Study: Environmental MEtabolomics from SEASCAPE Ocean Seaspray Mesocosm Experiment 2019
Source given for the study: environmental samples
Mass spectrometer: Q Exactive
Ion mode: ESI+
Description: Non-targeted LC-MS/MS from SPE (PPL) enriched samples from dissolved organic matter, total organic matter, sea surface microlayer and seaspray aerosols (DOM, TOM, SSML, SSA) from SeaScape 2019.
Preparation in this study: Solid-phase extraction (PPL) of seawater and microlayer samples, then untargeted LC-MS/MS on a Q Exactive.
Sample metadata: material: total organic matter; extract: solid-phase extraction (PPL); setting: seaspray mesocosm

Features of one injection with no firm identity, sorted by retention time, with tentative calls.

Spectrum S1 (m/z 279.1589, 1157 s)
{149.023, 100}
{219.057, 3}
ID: Tentatively Dibutyl phthalate, CCCCOC(=O)c1ccccc1C(=O)OCCCC or a related isomer (C16H22O4, [M+H]+).
Fragment ions: 149.023 = C8H5O3+
Structure candidates for C16H22O4 [M+H]+, most likely first: 0.50 Dibutyl phthalate, CCCCOC(=O)c1ccccc1C(=O)OCCCC | 0.17 Diisobutyl phthalate, CC(C)COC(=O)c1ccccc1C(=O)OCC(C)C | 0.33 other

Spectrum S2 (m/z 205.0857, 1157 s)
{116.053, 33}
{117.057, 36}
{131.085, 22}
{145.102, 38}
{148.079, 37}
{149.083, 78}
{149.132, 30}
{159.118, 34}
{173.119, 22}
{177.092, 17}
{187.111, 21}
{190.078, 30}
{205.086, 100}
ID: Tentative composition C12H13O3+. A better scan would help confirm this.

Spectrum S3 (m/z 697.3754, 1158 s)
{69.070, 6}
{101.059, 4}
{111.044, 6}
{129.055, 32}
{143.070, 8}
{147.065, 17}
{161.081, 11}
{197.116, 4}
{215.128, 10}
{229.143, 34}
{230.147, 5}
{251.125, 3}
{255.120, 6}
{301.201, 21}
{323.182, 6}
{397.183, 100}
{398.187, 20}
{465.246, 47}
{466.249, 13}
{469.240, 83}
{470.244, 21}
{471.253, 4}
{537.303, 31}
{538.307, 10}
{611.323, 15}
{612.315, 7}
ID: Tentative composition C34H58NaO13+.
Fragment ions: 69.070 = C5H9+ | 111.044 = C6H7O2+ | 129.055 = C6H9O3+ | 143.070 = C7H11O3+ | 147.065 = C6H11O4+ | 161.081 = C7H13O4+ | 197.116 = C11H17O3+ | 215.128 = C11H19O4+ | 229.143 = C12H21O4+ | 255.120 = C11H20NaO5+ | 301.201 = C16H29O5+ | 323.182 = C16H28NaO5+ | 397.183 = C18H30NaO8+ | 465.246 = C23H38NaO8+ | 469.240 = C22H38NaO9+ | 537.303 = C27H46NaO9+

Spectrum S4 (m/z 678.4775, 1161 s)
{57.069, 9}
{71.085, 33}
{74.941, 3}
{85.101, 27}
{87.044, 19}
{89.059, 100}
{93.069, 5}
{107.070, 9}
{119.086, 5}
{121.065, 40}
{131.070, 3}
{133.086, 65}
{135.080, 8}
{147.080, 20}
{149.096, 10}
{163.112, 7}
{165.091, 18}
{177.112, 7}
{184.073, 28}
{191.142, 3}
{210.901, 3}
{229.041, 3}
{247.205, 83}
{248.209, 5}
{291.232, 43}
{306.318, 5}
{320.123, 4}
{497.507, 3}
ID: Tentatively CC(C)CCCCCCc1ccc(OCCOCCOCCOCCOCCOCCOCCOCCOCCOCCO)cc1 or a related isomer (C35H64O11, [M+NH4]+).
Fragment ions: 57.069 = C4H9+ | 71.085 = C5H11+ | 85.101 = C6H13+ | 87.044 = C4H7O2+ | 89.059 = C4H9O2+ | 93.069 = C7H9+ | 107.070 = C4H11O3+ | 119.086 = C9H11+ | 121.065 = C8H9O+ | 133.086 = C6H13O3+ | 135.080 = C9H11O+ | 147.080 = C10H11O+ | 149.096 = C10H13O+ | 163.112 = C11H15O+ | 165.091 = C10H13O2+ | 177.112 = C8H17O4+ | 184.073 = C9H12O4+• | 247.205 = C17H27O+ | 291.232 = C19H31O2+
Structure candidates for C35H64O11 [M+NH4]+, most likely first: 0.29 CCCCCCCCCc1ccc(OCCOCCOCCOCCOCCOCCOCCOCCOCCOCCO)cc1 | 0.14 CCCCCCC(C)(C)c1ccc(OCCOCCOCCOCCOCCOCCOCCOCCOCCOCCO)cc1 | 0.06 CC(C)C(C)CC(C)(C)c1ccc(OCCOCCOCCOCCOCCOCCOCCOCCOCCOCCO)cc1 | 0.03 CC(C)CCCCCCc1ccc(OCCOCCOCCOCCOCCOCCOCCOCCOCCOCCO)cc1 | 0.48 other

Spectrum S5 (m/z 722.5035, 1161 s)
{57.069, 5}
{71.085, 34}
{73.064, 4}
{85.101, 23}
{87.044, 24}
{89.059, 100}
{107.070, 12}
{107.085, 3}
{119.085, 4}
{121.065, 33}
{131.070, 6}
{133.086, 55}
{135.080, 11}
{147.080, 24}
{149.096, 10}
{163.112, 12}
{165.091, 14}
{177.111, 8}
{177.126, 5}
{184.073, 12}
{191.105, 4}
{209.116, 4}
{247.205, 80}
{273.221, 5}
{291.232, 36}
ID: Tentatively CCCCCCCCCc1ccc(OCCOCCOCCOCCOCCOCCOCCOCCOCCOCCOCCO)cc1 or a related isomer (C37H68O12, [M+NH4]+).
Fragment ions: 57.069 = C4H9+ | 71.085 = C5H11+ | 85.101 = C6H13+ | 87.044 = C4H7O2+ | 89.059 = C4H9O2+ | 107.070 = C4H11O3+ | 119.085 = C9H11+ | 121.065 = C8H9O+ | 131.070 = C6H11O3+ | 133.086 = C6H13O3+ | 135.080 = C9H11O+ | 147.080 = C10H11O+ | 149.096 = C10H13O+ | 163.112 = C11H15O+ | 165.091 = C10H13O2+ | 177.126 = C12H17O+ | 184.073 = C9H12O4+• | 209.116 = C12H17O3+ | 247.205 = C17H27O+ | 273.221 = C19H29O+ | 291.232 = C19H31O2+
Structure candidates for C37H68O12 [M+NH4]+, most likely first: 0.37 CCCCCCCCCc1ccc(OCCOCCOCCOCCOCCOCCOCCOCCOCCOCCOCCO)cc1 | 0.11 CCCCCCC(C)(C)c1ccc(OCCOCCOCCOCCOCCOCCOCCOCCOCCOCCOCCO)cc1 | 0.06 CCC(C)CCC(CC)c1ccc(OCCOCCOCCOCCOCCOCCOCCOCCOCCOCCOCCO)cc1 | 0.46 other

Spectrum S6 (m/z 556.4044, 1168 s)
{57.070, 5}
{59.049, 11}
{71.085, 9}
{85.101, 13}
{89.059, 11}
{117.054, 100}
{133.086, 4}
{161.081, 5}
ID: Tentatively CCCCCCCCCCOCCOCCOCCOCCOCCOCCOCCOCC(=O)OC or a related isomer (C27H54O10, [M+NH4]+). Class: Carboxylic acids and derivatives.
Fragment ions: 57.070 = C4H9+ | 59.049 = C3H7O+ | 71.085 = C5H11+ | 85.101 = C6H13+ | 89.059 = C4H9O2+ | 117.054 = C5H9O3+ | 161.081 = C7H13O4+
Structure candidates for C27H54O10 [M+NH4]+, most likely first: 0.58 CCCCCCCCCCOCCOCCOCCOCCOCCOCCOCCOCC(=O)OC | 0.42 other

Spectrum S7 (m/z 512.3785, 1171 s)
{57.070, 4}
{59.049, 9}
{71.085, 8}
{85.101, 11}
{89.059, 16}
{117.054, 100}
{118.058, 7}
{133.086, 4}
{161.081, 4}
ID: [M+NH4]+ of C25H50O9; probably CCCCCCCCCCOCCOCCOCCOCCOCCOCCOCC(=O)OC or a near isomer.
Fragment ions: 59.049 = C3H7O+ | 71.085 = C5H11+ | 85.101 = C6H13+ | 89.059 = C4H9O2+ | 117.054 = C5H9O3+ | 133.086 = C6H13O3+ | 161.081 = C7H13O4+
Structure candidates for C25H50O9 [M+NH4]+, most likely first: 0.72 CCCCCCCCCCOCCOCCOCCOCCOCCOCCOCC(=O)OC | 0.28 other

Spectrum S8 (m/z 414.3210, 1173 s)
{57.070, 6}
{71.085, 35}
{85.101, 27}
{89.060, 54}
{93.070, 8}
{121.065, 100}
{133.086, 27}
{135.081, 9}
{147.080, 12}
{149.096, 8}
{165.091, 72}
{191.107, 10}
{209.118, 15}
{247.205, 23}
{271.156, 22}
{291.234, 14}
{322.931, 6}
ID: Tentatively nonoxynol 4, CCCCCCCCCc1ccc(OCCOCCOCCOCCO)cc1 or a related isomer (C23H40O5, [M+NH4]+).
Fragment ions: 57.070 = C4H9+ | 71.085 = C5H11+ | 85.101 = C6H13+ | 93.070 = C7H9+ | 121.065 = C8H9O+ | 135.081 = C9H11O+ | 147.080 = C10H11O+ | 149.096 = C10H13O+ | 165.091 = C10H13O2+ | 191.107 = C12H15O2+
Structure candidates for C23H40O5 [M+NH4]+, most likely first: 0.30 CCCCCCC(C)(C)c1ccc(OCCOCCOCCOCCO)cc1 | 0.15 nonoxynol 4, CCCCCCCCCc1ccc(OCCOCCOCCOCCO)cc1 | 0.55 other

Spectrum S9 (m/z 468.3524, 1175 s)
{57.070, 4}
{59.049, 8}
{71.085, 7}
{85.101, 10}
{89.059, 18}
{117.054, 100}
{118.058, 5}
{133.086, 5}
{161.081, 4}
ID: [M+NH4]+ of C23H46O8; probably CCCCCCCCCCOCCOCCOCCOCCOCCOCC(=O)OC or a near isomer.
Fragment ions: 59.049 = C3H7O+ | 71.085 = C5H11+ | 85.101 = C6H13+ | 89.059 = C4H9O2+ | 117.054 = C5H9O3+ | 133.086 = C6H13O3+ | 161.081 = C7H13O4+
Structure candidates for C23H46O8 [M+NH4]+, most likely first: 0.74 CCCCCCCCCCOCCOCCOCCOCCOCCOCC(=O)OC | 0.26 other

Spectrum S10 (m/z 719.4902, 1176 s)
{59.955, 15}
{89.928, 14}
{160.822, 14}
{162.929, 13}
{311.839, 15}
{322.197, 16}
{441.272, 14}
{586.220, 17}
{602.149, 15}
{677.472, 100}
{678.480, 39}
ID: Tentative composition C36H72NaO12+. This ion alone may not settle the call.

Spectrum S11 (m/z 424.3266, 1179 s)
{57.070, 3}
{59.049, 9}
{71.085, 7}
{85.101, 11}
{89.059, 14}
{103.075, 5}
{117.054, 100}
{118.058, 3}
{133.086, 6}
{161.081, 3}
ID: [M+NH4]+ of C21H42O7; probably CCCCCCCCCCOCCOCCOCCOCCOCC(=O)OC or a near isomer.
Fragment ions: 59.049 = C3H7O+ | 71.085 = C5H11+ | 85.101 = C6H13+ | 89.059 = C4H9O2+ | 103.075 = C5H11O2+ | 117.054 = C5H9O3+ | 133.086 = C6H13O3+
Structure candidates for C21H42O7 [M+NH4]+, most likely first: 0.70 CCCCCCCCCCOCCOCCOCCOCCOCC(=O)OC | 0.30 other

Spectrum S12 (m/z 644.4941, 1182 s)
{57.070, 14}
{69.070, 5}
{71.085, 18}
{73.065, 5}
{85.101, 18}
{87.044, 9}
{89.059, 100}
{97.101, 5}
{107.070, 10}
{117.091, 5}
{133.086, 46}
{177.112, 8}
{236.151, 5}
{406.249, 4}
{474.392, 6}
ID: Tentatively CCCCCCCCCCCCOCCOCCOCCOCCOCCOCCOCCOCCOCCOCCO or a related isomer (C32H66O11, [M+NH4]+).
Fragment ions: 57.070 = C4H9+ | 69.070 = C5H9+ | 71.085 = C5H11+ | 73.065 = C4H9O+ | 85.101 = C6H13+ | 87.044 = C4H7O2+ | 89.059 = C4H9O2+ | 97.101 = C7H13+ | 107.070 = C4H11O3+ | 117.091 = C6H13O2+ | 133.086 = C6H13O3+ | 177.112 = C8H17O4+
Structure candidates for C32H66O11 [M+NH4]+, most likely first: 0.49 CCCCCCCCCCCCOCCOCCOCCOCCOCCOCCOCCOCCOCCOCCO | 0.51 other

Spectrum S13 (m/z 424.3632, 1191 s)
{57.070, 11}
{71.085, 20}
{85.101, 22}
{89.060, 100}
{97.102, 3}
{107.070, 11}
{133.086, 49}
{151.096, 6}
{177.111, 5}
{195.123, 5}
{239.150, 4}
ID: Tentatively Laureth-5, CCCCCCCCCCCCOCCOCCOCCOCCOCCO or a related isomer (C22H46O6, [M+NH4]+).
Fragment ions: 57.070 = C4H9+ | 71.085 = C5H11+ | 85.101 = C6H13+ | 107.070 = C4H11O3+ | 151.096 = C6H15O4+ | 195.123 = C8H19O5+
Structure candidates for C22H46O6 [M+NH4]+, most likely first: 0.59 Laureth-5, CCCCCCCCCCCCOCCOCCOCCOCCOCCO | 0.07 CCCCCC(C)CCCCCOCCOCCOCCOCCOCCO | 0.06 CCCCCCCCC(C)CCOCCOCCOCCOCCOCCO | 0.03 CCCCCCC(C)CCCCOCCOCCOCCOCCOCCO | 0.25 other

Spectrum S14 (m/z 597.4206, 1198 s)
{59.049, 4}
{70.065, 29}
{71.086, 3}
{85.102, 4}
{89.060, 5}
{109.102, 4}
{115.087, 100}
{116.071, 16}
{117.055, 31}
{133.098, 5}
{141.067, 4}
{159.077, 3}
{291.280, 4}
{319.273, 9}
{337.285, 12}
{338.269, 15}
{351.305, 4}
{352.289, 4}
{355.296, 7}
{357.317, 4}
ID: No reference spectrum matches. No confident formula. By mass alone: 117.055 C5H9O3+, 116.071 C5H10NO2+, 115.087 C5H11N2O+, 70.065 C4H8N+. Possible markers: 70.065 (proline immonium).

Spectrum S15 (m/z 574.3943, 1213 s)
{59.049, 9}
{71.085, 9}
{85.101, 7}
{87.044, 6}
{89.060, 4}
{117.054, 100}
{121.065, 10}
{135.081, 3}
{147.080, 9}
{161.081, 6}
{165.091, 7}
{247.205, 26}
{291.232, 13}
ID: Tentatively CCCCCCCCCc1ccc(OCCOCCOCCOCCOCCOCCOCC(=O)OC)cc1 or a related isomer (C30H52O9, [M+NH4]+).
Fragment ions: 59.049 = C3H7O+ | 71.085 = C5H11+ | 85.101 = C6H13+ | 87.044 = C4H7O2+ | 117.054 = C5H9O3+ | 121.065 = C8H9O+ | 147.080 = C10H11O+ | 161.081 = C7H13O4+ | 165.091 = C10H13O2+ | 247.205 = C17H27O+ | 291.232 = C19H31O2+
Structure candidates for C30H52O9 [M+NH4]+, most likely first: 0.41 CCCCCCCCCc1ccc(OCCOCCOCCOCCOCCOCCOCC(=O)OC)cc1 | 0.19 CCCCCCCCCc1ccc(OCCOCCOCCOCCOCCOCCOCCC(=O)O)cc1 | 0.40 other

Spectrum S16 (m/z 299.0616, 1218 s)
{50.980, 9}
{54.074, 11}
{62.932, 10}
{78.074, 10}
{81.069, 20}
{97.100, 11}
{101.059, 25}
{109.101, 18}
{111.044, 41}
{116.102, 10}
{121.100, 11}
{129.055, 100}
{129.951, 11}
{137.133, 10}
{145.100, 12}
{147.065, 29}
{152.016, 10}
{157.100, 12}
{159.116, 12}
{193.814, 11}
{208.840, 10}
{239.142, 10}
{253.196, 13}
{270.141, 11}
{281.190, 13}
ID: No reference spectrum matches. Tentative formulas, best first: C10H19O6S2+, score 0.09. By mass alone: 147.065 C6H11O4+, 101.059 C5H9O2+.

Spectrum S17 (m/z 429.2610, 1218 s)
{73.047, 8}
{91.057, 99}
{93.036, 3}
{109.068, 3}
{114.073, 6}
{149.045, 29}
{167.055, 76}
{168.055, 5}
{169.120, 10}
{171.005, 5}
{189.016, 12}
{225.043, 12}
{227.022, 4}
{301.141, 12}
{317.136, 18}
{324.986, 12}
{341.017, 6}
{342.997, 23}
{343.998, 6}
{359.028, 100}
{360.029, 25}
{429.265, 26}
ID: Likely siloxane background ion.

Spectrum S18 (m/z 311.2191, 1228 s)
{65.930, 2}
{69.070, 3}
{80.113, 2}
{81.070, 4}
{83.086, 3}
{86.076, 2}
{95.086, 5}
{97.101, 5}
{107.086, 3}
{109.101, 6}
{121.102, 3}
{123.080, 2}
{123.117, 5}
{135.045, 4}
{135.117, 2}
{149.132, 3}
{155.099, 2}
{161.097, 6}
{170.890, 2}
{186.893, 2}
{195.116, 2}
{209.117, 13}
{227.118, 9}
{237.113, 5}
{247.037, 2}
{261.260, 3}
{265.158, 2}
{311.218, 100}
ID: Ion C16H32NaO4+, likely [M+Na]+ of C16H32O4; structure open.

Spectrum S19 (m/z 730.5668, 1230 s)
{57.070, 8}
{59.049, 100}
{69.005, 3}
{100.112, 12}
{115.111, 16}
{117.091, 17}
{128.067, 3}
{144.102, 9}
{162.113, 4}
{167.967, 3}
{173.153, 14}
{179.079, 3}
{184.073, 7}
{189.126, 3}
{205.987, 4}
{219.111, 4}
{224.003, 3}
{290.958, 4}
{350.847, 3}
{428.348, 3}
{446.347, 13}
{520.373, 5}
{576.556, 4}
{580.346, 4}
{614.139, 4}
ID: Tentative composition C37H80NO12+. This ion alone may not settle the call.
Fragment ions: 57.070 = C4H9+ | 59.049 = C3H7O+ | 115.111 = C7H15O+ | 117.091 = C6H13O2+ | 173.153 = C10H21O2+
